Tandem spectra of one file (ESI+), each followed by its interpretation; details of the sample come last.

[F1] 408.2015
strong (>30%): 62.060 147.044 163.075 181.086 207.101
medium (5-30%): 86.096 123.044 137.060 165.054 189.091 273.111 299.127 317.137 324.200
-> C21H30NO7+; most likely C21H29NO7 as [M+H]+. No structure assigned. (p = 0.83). RT 520 s.
Assigned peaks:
62.060 C2H8NO+
86.096 C5H12N+
123.044 C7H7O2+
137.060 C8H9O2+
147.044 C9H7O2+
163.075 C10H11O2+
165.054 C9H9O3+
181.086 C10H13O3+
189.091 C12H13O2+
207.101 C12H15O3+
299.127 C18H19O4+ (C3H11NO3 lost)
317.137 C18H21O5+ (C3H9NO2 lost)

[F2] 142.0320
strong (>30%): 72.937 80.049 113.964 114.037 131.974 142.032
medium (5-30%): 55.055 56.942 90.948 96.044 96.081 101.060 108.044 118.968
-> Ion formula C6H8NOS+; adduct and structure open. RT 488 s.

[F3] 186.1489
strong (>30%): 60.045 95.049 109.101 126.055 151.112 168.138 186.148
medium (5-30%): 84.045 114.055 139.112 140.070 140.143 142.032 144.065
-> C10H20NO2+; most likely C10H19NO2 as [M+H]+. No structure assigned. (p = 0.71). RT 506 s.
Candidates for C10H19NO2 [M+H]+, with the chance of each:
0.27 Atagabalin, CC1CC(CN)(CC(=O)O)CC1C
0.73 none of these
Assigned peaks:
60.045 C2H6NO+ (C8H14O lost)
84.045 C4H6NO+ (C6H14O lost)
95.049 C6H7O+ (C4H13NO lost)
109.101 C8H13+ (C2H7NO2 lost)
114.055 C5H8NO2+ (C5H12 lost)
139.112 C9H15O+ (CH5NO lost)
140.143 C9H18N+ (CH2O2 lost)
151.112 C10H15O+ (H2O + NH3 lost)
168.138 C10H18NO+ (H2O lost)
186.148 C10H20NO2+ (precursor)

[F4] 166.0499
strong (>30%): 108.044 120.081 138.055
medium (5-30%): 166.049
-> C8H8NO3+; most likely C8H7NO3 as [M+H]+. No structure assigned. (p = 0.73). RT 480 s.
Assigned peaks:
108.044 C6H6NO+ (C2H2O2 lost)
138.055 C7H8NO2+ (CO lost)
166.049 C8H8NO3+ (precursor)

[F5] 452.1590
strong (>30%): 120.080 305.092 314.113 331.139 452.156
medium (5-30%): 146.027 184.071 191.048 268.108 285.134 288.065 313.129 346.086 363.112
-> Low-mass fragments fit 120.080 C8H10N+. Possible markers: 120.080 (phenylalanine immonium). No formula scored well. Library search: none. RT 500 s.

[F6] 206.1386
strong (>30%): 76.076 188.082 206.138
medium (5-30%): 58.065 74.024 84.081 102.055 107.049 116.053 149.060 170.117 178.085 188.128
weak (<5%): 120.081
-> [M+H]+ of C9H19NO4, probably Dexpanthenol, CC(C)(CO)C(O)C(=O)NCCCO. Likely class: Fatty Acyls. (p = 0.82). RT 463 s.
Candidates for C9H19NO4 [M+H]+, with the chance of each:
0.82 Dexpanthenol, CC(C)(CO)C(O)C(=O)NCCCO
0.18 none of these
Assigned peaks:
58.065 C3H8N+ (C6H12O4 lost)
74.024 C2H4NO2+ (C7H16O2 lost)
76.076 C3H10NO+ (C6H10O3 lost)
84.081 C5H10N+ (C4H10O4 lost)
102.055 C4H8NO2+ (piece *C(=O)NCCCO)
107.049 C7H7O+ (C2H13NO3 lost)
120.081 C8H10N+ (CH10O4 lost)
170.117 C9H16NO2+ (2 H2O lost)
188.128 C9H18NO3+ (H2O lost)
206.138 C9H20NO4+ (precursor)

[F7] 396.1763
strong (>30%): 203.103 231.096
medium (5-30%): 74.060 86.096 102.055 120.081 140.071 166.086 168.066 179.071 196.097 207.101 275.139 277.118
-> Tentatively Thr-Glu-Phe, CC(O)C(N)C(=O)NC(CCC(=O)O)C(=O)NC(Cc1ccccc1)C(=O)O or a related isomer (C18H25N3O7, [M+H]+). (p = 0.63). RT 519 s.
Candidates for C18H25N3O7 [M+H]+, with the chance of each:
0.63 Thr-Glu-Phe, CC(O)C(N)C(=O)NC(CCC(=O)O)C(=O)NC(Cc1ccccc1)C(=O)O
0.07 Glu-Thr-Phe, CC(O)C(NC(=O)C(N)CCC(=O)O)C(=O)NC(Cc1ccccc1)C(=O)O
0.30 none of these
Assigned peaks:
74.060 C3H8NO+
86.096 C5H12N+
102.055 C4H8NO2+
120.081 C8H10N+
140.071 C7H10NO2+
166.086 C9H12NO2+
168.066 C8H10NO3+
179.071 C10H11O3+
196.097 C10H14NO3+
203.103 C8H15N2O4+ (C10H11NO3 lost)
207.101 C12H15O3+ (C6H11N3O4 lost)
275.139 C15H19N2O3+ (C3H7NO4 lost)
277.118 C14H17N2O4+ (C4H9NO3 lost)

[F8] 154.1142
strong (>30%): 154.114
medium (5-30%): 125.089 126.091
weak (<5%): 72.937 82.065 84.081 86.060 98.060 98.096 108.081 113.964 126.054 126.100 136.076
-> No formula scored well. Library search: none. RT 497 s.

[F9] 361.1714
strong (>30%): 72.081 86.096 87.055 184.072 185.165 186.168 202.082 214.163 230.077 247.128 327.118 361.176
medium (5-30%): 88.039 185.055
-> Low-mass fragments fit 88.039 C3H6NO2+, 87.055 C3H7N2O+, 86.096 C5H12N+, 72.081 C4H10N+. No formula scored well. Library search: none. RT 470 s.

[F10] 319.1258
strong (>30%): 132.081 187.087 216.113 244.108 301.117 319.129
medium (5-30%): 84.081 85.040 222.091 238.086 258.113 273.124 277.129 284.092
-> Low-mass fragments fit 132.081 C9H10N+, 85.040 C3H5N2O+, 84.081 C5H10N+. Possible markers: 84.081 (lysine or pipecolate immonium). No formula scored well. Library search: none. RT 510 s.

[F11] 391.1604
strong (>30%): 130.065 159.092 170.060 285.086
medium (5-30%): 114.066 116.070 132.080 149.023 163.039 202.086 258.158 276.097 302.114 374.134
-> Likely CC(NC(=O)C(CC(=O)O)NC(=O)C(N)Cc1c[nH]c2ccccc12)C(=O)O or a close isomer (C18H22N4O6, [M+H]+). Likely class: Polypeptides. (p = 0.79). RT 513 s.
Candidates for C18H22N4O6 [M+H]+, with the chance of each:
0.79 CC(NC(=O)C(CC(=O)O)NC(=O)C(N)Cc1c[nH]c2ccccc12)C(=O)O
0.21 none of these
Assigned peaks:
114.066 C4H8N3O+
116.070 C5H10NO2+
130.065 C9H8N+
132.080 C9H10N+
149.023 C8H5O3+
159.092 C10H11N2+
163.039 C9H7O3+
170.060 C11H8NO+
202.086 C12H12NO2+ (C6H11N3O4 lost)
276.097 C13H14N3O4+ (C5H9NO2 lost)
285.086 C15H13N2O4+ (C3H10N2O2 lost)
302.114 C15H16N3O4+ (C3H7NO2 lost)
374.134 C18H20N3O6+ (NH3 lost)

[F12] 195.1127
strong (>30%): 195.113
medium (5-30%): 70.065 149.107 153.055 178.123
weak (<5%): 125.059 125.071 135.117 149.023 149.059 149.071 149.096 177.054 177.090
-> C10H15N2O2+; most likely C10H14N2O2 as [M+H]+. No structure assigned. RT 492 s.

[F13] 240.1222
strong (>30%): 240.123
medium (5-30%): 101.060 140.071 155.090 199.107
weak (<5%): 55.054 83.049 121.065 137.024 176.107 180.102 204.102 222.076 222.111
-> Tentative composition C12H18NO4+. (p = 0.51). RT 495 s.
Assigned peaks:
55.054 C4H7+ (C8H11NO4 lost)
83.049 C5H7O+ (C7H11NO3 lost)
101.060 C5H9O2+ (C7H9NO2 lost)
121.065 C8H9O+ (C4H9NO3 lost)
137.024 C7H5O3+ (C5H13NO lost)
140.071 C7H10NO2+ (C5H8O2 lost)
176.107 C11H14NO+ (CH2O2 + H2O lost)
180.102 C10H14NO2+ (C2H4O2 lost)
204.102 C12H14NO2+ (2 H2O lost)
240.123 C12H18NO4+ (precursor)

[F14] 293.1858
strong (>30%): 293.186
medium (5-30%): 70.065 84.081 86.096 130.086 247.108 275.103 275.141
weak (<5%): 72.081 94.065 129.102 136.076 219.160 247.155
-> C16H25N2O3+; most likely C16H24N2O3 as [M+H]+. No structure assigned. (p = 0.75). RT 480 s.
Assigned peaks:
70.065 C4H8N+
72.081 C4H10N+
84.081 C5H10N+
86.096 C5H12N+
94.065 C6H8N+ (C10H17NO3 lost)
129.102 C6H13N2O+ (C10H12O2 lost)
130.086 C6H12NO2+ (C10H13NO lost)
136.076 C8H10NO+ (C8H15NO2 lost)
293.186 C16H25N2O3+ (precursor)

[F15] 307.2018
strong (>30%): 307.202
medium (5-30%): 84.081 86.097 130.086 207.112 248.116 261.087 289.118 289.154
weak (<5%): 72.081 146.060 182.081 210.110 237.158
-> Tentative composition C17H27N2O3+. This spectrum alone may not be enough to confirm it. (p = 0.69). RT 517 s.
Assigned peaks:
72.081 C4H10N+
84.081 C5H10N+
86.097 C5H12N+
130.086 C6H12NO2+ (C11H15NO lost)
146.060 C9H8NO+ (C8H19NO2 lost)
182.081 C9H12NO3+ (C8H15N lost)
207.112 C11H15N2O2+ (C6H12O lost)
307.202 C17H27N2O3+ (precursor)

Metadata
Organism: Homo sapiens
Preparation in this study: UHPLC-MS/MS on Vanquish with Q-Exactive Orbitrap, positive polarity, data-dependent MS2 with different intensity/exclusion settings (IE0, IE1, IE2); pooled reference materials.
Sample: material: stool; treatment: omnivore diet; extract: wet; method: LC-MS/MS positive, data-dependent MS2 setting IE1
Dataset: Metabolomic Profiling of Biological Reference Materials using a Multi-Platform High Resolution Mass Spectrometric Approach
